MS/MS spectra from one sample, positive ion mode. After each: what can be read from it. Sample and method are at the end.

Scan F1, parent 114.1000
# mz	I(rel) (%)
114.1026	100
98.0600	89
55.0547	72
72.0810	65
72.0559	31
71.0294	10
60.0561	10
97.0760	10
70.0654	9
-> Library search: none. No confident formula. RT = 0.3 min

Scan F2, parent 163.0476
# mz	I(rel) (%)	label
119.0579	100	C5H8N2Na+ loss of CO2
84.0445	40	C4H6NO+ loss of C2H2NNaO
116.0705	26
144.0651	23
120.0032	20
114.0549	15	C5H8NO2+ loss of CNNa
62.9821	12
130.0500	12
103.0390	12
60.0812	11
146.0811	8
134.0812	7
56.0499	6	C3H6N+ loss of C3H2NNaO2
163.0476	4	precursor
85.0284	4	C4H5O2+ loss of C2H3N2Na
58.0655	4	C3H8N+ loss of C3NNaO2
-> Ion formula probably C6H8N2NaO2+. RT = 0.3 min

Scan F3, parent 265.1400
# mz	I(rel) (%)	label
132.0655	100	C5H10NO3+ loss of C5H11NO3
134.0811	80	C5H12NO3+ loss of C5H9NO3
265.1389	72	precursor
104.0706	68	C4H10NO2+ loss of C6H11NO4
80.9479	49
144.0631	20
134.0324	11
116.0704	10	C5H10NO2+ loss of C5H11NO4
150.0135	7
62.9820	6
56.0500	6	C3H6N+
206.0398	5
86.0599	5	C4H8NO+ loss of C6H13NO5
87.0440	4	C4H7O2+ loss of C6H14N2O4
180.9519	4
57.0338	4	C3H5O+
-> Ion formula probably C10H21N2O6+. RT = 0.3 min.
Ranked candidates for C10H20N2O6 [M+H]+: 14% OCC1(CO)COC(CNC(CO)(CO)CO)=N1 (in silico) | 86% none of these

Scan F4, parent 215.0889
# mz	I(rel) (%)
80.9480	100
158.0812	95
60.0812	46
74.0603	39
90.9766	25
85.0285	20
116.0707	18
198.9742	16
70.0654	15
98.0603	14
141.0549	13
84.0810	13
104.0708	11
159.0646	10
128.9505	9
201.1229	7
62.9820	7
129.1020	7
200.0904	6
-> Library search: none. No confident formula. By mass alone: 158.0812 C7H12NO3+, 141.0549 C7H9O3+, 104.0708 C4H10NO2+, 98.0603 C5H8NO+, 84.0810 C5H10N+, 74.0603 C3H8NO+, 70.0654 C4H8N+, 60.0812 C3H10N+. RT = 0.3 min

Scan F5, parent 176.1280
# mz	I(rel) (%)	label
176.1282	100	precursor
158.0812	45
148.0968	33	C6H14NO3+ loss of C2H4
128.0706	30	C6H10NO2+ loss of C2H8O
60.0812	23	C3H10N+ loss of C5H8O3
117.0546	21	C5H9O3+ loss of C3H9N
85.0284	19	C4H5O2+ loss of C4H13NO
104.0706	18	C4H10NO2+ loss of C4H8O
72.0810	14	C4H10N+ loss of C4H8O3
130.1226	11	C7H16NO+ loss of CH2O2
87.0441	10	C4H7O2+ loss of C4H11NO
116.0706	7	C5H10NO2+ loss of C3H8O
56.0500	6	C3H6N+ loss of C5H12O3
57.0340	5	C3H5O+ loss of C5H13NO2
100.0757	5	C5H10NO+ loss of C3H8O2
100.0393	4
72.0447	4	C3H6NO+ loss of C5H12O2
98.0601	4	C5H8NO+ loss of C3H10O2
102.0550	4	C4H8NO2+ loss of C4H10O
74.0602	4	C3H8NO+ loss of C5H10O2
130.0864	3	C6H12NO2+ loss of C2H6O
86.0602	3	C4H8NO+ loss of C4H10O2
70.0653	3	C4H8N+ loss of C4H10O3
118.0864	2	C5H12NO2+ loss of C3H6O
114.0912	2	C6H12NO+ loss of C2H6O2
71.0495	2	C4H7O+ loss of C4H11NO2
159.0844	2
58.0656	2	C3H8N+ loss of C5H10O3
-> Ion formula C8H18NO3+; adduct and structure open. RT = 0.3 min

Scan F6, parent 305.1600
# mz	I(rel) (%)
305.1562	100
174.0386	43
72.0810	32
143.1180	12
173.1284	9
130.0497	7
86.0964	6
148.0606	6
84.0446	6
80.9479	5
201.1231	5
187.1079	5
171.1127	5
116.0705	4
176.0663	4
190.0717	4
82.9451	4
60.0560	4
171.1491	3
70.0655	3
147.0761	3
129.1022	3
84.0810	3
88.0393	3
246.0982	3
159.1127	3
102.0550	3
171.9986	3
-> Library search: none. No confident formula. By mass alone: 147.0761 C5H11N2O3+, 143.1180 C7H15N2O+, 130.0497 C5H8NO3+, 116.0705 C5H10NO2+, 102.0550 C4H8NO2+, 88.0393 C3H6NO2+, 86.0964 C5H12N+, 84.0810 C5H10N+, 84.0446 C4H6NO+, 72.0810 C4H10N+, 70.0655 C4H8N+. RT = 0.3 min

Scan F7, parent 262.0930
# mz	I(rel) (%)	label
177.0659	100	C9H9N2O2+ loss of C2H3N3O
86.0350	51
86.0965	22
149.0710	21	C8H9N2O+ loss of C3H3N3O2
262.0926	17	precursor
120.0444	12	C7H6NO+ loss of C4H6N4O2
60.0561	11
244.0829	9	C11H10N5O2+ loss of H2O
202.0609	7	C10H8N3O2+ loss of CH4N2O
84.0809	6
159.1129	6
129.1022	5
72.0811	5
85.0285	5	C4H5O2+ loss of C7H7N5O
244.1172	5
178.0697	4
132.0653	4
-> Ion C11H12N5O3+, likely [M+H]+ of C11H11N5O3; structure open. RT = 0.4 min

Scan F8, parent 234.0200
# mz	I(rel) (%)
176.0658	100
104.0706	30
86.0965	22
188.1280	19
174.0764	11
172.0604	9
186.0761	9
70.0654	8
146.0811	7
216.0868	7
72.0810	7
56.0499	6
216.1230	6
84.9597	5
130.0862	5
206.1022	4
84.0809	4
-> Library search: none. No confident formula. By mass alone: 70.0654 C4H8N+, 56.0499 C3H6N+. RT = 0.4 min

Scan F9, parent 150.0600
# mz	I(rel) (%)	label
104.0528	100	C4H10NS+ loss of CH2O2
56.0499	93	C3H6N+ loss of C2H6O2S
133.0317	65	C5H9O2S+ loss of NH3
61.0111	32	C2H5S+ loss of C3H7NO2
102.0549	26	C4H8NO2+ loss of CH4S
90.9032	22
86.0601	22	C4H8NO+ loss of CH4OS
132.0653	18
89.0597	17	C4H9O2+ loss of CH3NS
122.0192	15
104.0705	14	C4H10NO2+ loss of CH2S
87.0263	11	C4H7S+ loss of CH5NO2
131.9298	11
74.0603	10	C3H8NO+ loss of C2H4OS
86.0965	9	C5H12N+ loss of O2S
87.0441	7	C4H7O2+ loss of CH5NS
128.0190	6
57.0340	4	C3H5O+ loss of C2H7NOS
100.0243	4
68.0497	4	C4H6N+ loss of CH6O2S
99.0036	4
-> Ion C5H12NO2S+, likely [M+H]+ of C5H11NO2S; structure open. RT = 0.4 min.
Ranked candidates for C5H11NO2S [M+H]+: 14% Methionine, CSCCC(N)C(=O)O | 86% none of these

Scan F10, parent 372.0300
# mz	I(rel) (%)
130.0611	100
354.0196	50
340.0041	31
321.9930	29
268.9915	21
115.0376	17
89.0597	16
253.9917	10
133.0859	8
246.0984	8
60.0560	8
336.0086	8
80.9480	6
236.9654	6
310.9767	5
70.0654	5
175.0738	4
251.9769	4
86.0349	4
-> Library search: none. No confident formula. Neutral losses: H2O to 354.0196, CH4O to 340.0041. By mass alone: 89.0597 C4H9O2+. RT = 0.4 min

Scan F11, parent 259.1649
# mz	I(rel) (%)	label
259.1648	100	precursor
155.0638	26
86.0965	20	C5H12N+ loss of C7H11NO4
143.1179	17	C7H15N2O+ loss of C5H8O3
84.0808	13	C5H10N+ loss of C7H13NO4
84.0445	13	C4H6NO+ loss of C8H17NO3
72.0810	11	C4H10N+ loss of C8H13NO4
129.1021	8	C6H13N2O+ loss of C6H10O3
80.9481	8
232.0826	7
213.1599	7	C11H21N2O2+ loss of CH2O2
130.0499	7	C5H8NO3+ loss of C7H15NO
208.0718	6
82.9450	6
147.0765	6	C5H11N2O3+ loss of C7H12O
199.0539	5
70.0655	5	C4H8N+ loss of C8H15NO4
156.0677	4
157.0429	4
171.1129	4	C8H15N2O2+ loss of C4H8O2
130.0863	4	C6H12NO2+ loss of C6H11NO2
116.0705	4	C5H10NO2+ loss of C7H13NO2
202.1071	3	C9H16NO4+ loss of C3H7N
175.1189	3
102.0550	3	C4H8NO2+ loss of C8H15NO2
128.0702	3	C6H10NO2+ loss of C6H13NO2
74.0602	3	C3H8NO+ loss of C9H15NO3
147.1128	2	C6H15N2O2+ loss of C6H8O2
-> Ion formula probably C12H23N2O4+. Class: Carboxylic acids and derivatives. RT = 0.4 min.
Ranked candidates for C12H22N2O4 [M+H]+: 21% N6-Cyclopentyloxycarbon-yl-lysine (Cyc), NC(CCCCNC(=O)OC1CCCC1)C(=O)O | 79% none of these

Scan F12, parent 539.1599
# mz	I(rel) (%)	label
539.1594	100	precursor
263.0637	31
281.0733	29
152.0316	28	C5H7NNaO3+
192.0629	25	C8H11NNaO3+
321.1053	18
410.1171	16	C15H21N3NaO9+ loss of C5H7NO3
176.0658	16	C5H10N3O4+
236.0532	14	C9H11NNaO5+
177.0659	13	C9H9N2O2+
303.0948	9
219.0738	6	C9H12N2NaO3+
164.9202	6
450.1497	5
246.0981	5	C10H16NO6+
129.1019	5	C6H13N2O+
306.0789	4
60.0560	4
86.0348	4
80.9479	3
423.2246	3
230.2725	3
275.1011	3	C12H16N2NaO4+
151.0478	3	C5H8N2NaO2+
352.4217	3
237.2461	3
125.0468	3
84.0809	3	C5H10N+
-> Ion formula probably C20H28N4NaO12+. RT = 0.4 min

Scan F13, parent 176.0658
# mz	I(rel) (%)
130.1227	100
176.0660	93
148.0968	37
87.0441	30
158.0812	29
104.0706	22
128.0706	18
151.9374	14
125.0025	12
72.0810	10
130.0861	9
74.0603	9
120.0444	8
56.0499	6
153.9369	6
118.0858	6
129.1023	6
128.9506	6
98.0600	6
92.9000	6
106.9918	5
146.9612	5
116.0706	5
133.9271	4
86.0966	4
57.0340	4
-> Ion formula probably C5H10N3O4+. Possibly formed in the source. Much of the strong signal is not assigned to this ion. RT = 0.4 min

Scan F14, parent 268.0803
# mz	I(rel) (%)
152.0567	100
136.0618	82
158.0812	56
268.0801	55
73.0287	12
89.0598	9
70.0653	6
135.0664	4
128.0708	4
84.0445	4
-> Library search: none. No confident formula. By mass alone: 158.0812 C7H12NO3+, 89.0598 C4H9O2+, 73.0287 C3H5O2+, 70.0653 C4H8N+. RT = 0.4 min

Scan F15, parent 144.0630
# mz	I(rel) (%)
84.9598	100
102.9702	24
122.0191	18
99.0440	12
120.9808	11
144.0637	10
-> Likely inorganic or metal-containing ion. RT = 0.4 min

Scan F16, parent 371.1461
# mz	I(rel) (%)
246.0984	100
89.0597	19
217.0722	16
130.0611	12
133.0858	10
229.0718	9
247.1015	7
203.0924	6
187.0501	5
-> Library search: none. No confident formula. By mass alone: 89.0597 C4H9O2+. RT = 0.5 min

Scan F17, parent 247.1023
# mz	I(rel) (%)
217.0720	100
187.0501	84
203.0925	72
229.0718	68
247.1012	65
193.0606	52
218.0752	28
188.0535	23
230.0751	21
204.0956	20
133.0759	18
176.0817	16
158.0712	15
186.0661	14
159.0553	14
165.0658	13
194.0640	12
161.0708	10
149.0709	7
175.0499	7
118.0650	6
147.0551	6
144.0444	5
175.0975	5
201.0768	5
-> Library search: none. No confident formula. By mass alone: 158.0712 C9H8N3+, 133.0759 C8H9N2+, 118.0650 C8H8N+. RT = 0.5 min

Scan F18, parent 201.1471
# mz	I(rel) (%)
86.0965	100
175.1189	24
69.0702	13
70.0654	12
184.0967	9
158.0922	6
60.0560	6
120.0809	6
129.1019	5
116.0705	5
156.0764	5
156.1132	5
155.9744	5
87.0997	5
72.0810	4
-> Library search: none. No confident formula. By mass alone: 158.0922 C6H12N3O2+, 69.0702 C5H9+. RT = 0.5 min

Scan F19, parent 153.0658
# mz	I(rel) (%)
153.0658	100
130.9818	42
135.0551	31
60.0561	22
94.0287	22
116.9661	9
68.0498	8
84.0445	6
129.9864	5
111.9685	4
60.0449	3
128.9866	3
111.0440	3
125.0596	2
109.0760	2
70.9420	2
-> Ion formula C7H9N2O2+; adduct and structure open. RT = 0.5 min

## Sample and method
Source given for the study: environmental samples
Instrument: Q Exactive
Preparation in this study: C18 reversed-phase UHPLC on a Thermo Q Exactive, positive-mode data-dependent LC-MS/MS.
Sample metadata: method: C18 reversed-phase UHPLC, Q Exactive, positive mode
Project: EMP 500 Metabolomics
Accession: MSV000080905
